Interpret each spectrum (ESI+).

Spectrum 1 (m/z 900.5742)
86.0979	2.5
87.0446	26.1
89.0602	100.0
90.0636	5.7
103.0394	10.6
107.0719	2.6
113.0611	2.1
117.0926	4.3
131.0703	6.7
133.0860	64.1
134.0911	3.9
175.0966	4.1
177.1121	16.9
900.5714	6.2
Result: Tentative composition C40H86NO20+. Estimated probability 0.51. It comes off at 172 s.
Peak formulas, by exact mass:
- m/z 87.0446 C4H7O2+
- m/z 89.0602 C4H9O2+
- m/z 103.0394 C4H7O3+
- m/z 131.0703 C6H11O3+
- m/z 175.0966 C8H15O4+
- m/z 900.5714 C40H86NO20+ (precursor)

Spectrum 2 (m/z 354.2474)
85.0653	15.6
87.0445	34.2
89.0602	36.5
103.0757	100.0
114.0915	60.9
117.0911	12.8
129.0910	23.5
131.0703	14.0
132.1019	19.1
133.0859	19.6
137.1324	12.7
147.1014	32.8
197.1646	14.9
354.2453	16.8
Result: Tentative formulas, best first: C16H36NO7+ 0.59. Under C16H36NO7+: assigned ions: 147.1014 C7H15O3+, 137.1324 C10H17+, 131.0703 C6H11O3+, 129.0910 C7H13O2+, 117.0911 C6H13O2+, 103.0757 C5H11O2+, 89.0602 C4H9O2+, 87.0445 C4H7O2+, 85.0653 C5H9O+. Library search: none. It comes off at 178 s.

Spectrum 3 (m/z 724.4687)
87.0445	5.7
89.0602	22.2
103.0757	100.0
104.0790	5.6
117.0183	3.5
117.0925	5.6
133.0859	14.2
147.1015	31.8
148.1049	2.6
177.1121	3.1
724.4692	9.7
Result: Tentatively COCCOCCOCCOCCOCCOCCOCCOCCOCCOCCOCCOCCOCCOCCOCCOC (C32H66O16, [M+NH4]+). Class: Organooxygen compounds. Estimated probability 0.67. It comes off at 186 s.
Peak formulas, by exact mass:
- m/z 87.0445 C4H7O2+
- m/z 89.0602 C4H9O2+
- m/z 103.0757 C5H11O2+
- m/z 147.1015 C7H15O3+
- m/z 724.4692 C32H70NO16+ (precursor)
Possible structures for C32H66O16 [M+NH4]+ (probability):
- COCCOCCOCCOCCOCCOCCOCCOCCOCCOCCOCCOCCOCCOCCOCCOC (0.67)
- none of these (0.33)

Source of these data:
Organism or sample type: Homo sapiens
Instrument: Q Exactive
Study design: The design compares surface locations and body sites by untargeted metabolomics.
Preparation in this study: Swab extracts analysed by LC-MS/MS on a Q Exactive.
Area: left
Material: skin swab
Dataset: MS Human habitat Group 3
